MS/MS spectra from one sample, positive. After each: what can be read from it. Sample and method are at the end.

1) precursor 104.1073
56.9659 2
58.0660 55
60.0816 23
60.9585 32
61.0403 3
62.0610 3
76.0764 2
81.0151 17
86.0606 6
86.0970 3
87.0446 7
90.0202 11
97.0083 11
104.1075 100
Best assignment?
Assigned ions: 62.0610 C2H8NO+, 60.0816 C3H10N+, 58.0660 C3H8N+. Ion formula C5H14NO+; adduct and structure open. Eluted at 448 s.

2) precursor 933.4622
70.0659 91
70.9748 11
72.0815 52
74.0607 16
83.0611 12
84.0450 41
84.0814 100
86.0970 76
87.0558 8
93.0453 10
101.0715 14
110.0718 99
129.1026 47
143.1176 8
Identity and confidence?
Fragments with one fitting formula: 110.0718 C5H8N3+, 84.0814 C5H10N+, 70.0659 C4H8N+. Possible markers: 110.0718 (histidine immonium), 84.0814 (lysine or pipecolate immonium), 70.0659 (proline immonium). Eluted at 371 s.

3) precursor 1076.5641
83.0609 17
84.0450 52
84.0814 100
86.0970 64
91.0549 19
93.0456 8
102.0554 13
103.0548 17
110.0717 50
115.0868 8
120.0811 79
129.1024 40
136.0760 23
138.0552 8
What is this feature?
Fragments with one fitting formula: 120.0811 C8H10N+, 86.0970 C5H12N+, 84.0814 C5H10N+. Possible markers: 120.0811 (phenylalanine immonium), 86.0970 (leucine or isoleucine immonium), 84.0814 (lysine or pipecolate immonium). Eluted at 360 s.

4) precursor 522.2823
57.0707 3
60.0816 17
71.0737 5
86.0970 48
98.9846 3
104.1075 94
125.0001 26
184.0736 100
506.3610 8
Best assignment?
A weak lead: LPS 18:2, C24H44NO9P, [M+H]+. This scan alone may not settle the call. Eluted at 184 s.

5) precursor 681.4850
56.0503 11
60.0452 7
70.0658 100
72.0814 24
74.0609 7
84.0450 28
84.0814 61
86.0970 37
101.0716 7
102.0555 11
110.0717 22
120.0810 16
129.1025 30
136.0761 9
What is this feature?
Fragments with one fitting formula: 86.0970 C5H12N+, 84.0814 C5H10N+, 70.0658 C4H8N+. Possible markers: 84.0814 (lysine or pipecolate immonium), 70.0658 (proline immonium). Eluted at 135 s.

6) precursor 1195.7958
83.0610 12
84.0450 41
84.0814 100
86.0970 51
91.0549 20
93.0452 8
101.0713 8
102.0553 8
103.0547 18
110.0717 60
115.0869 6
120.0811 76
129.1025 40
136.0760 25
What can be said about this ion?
Fragments with one fitting formula: 120.0811 C8H10N+, 110.0717 C5H8N3+, 84.0814 C5H10N+. Possible markers: 120.0811 (phenylalanine immonium), 110.0717 (histidine immonium), 84.0814 (lysine or pipecolate immonium). Eluted at 361 s.

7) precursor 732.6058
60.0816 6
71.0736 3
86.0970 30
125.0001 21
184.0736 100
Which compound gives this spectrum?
Ion formula probably C41H84N2O6P+. What was isolated is the M+1 isotope of that ion. Eluted at 245 s.

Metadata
Sample origin: Mus musculus
MS platform: Q Exactive Plus
Health: influenza
Material: lung tissue
Method: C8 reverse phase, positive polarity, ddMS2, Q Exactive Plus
Latitude and longitude as deposited: 35.19 N, 97.44 W
Treatment: influenza A virus infection
Extract: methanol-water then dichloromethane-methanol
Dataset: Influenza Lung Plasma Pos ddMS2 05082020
